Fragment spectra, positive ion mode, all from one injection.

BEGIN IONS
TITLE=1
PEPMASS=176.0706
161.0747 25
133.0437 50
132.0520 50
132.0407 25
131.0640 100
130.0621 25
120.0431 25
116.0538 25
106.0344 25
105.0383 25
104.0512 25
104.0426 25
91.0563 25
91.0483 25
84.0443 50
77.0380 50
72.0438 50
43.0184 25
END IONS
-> Ion formula probably C10H10NO2+. Much of the strong signal is not assigned to this ion. Elutes at 43 s.

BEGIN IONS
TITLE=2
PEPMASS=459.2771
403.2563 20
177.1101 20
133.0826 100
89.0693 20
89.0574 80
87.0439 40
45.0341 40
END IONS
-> Ion formula probably C20H43O11+. This scan alone may not settle the call. Much of the strong signal is not assigned to this ion. Elutes at 43 s.

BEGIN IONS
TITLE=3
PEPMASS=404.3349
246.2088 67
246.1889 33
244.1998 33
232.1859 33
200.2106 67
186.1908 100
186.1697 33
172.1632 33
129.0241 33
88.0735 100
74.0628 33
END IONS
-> Ion formula probably C22H46NO5+. This ion alone may not settle the call. Much of the strong signal is not assigned to this ion. Elutes at 43 s.

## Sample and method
Species: Homo sapiens
Mass spectrometer: ABI Sciex 6600 TripleTOF
Strain: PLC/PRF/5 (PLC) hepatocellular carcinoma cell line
Genotype: circLARP2 knockout
Material: Cultured cells
Sample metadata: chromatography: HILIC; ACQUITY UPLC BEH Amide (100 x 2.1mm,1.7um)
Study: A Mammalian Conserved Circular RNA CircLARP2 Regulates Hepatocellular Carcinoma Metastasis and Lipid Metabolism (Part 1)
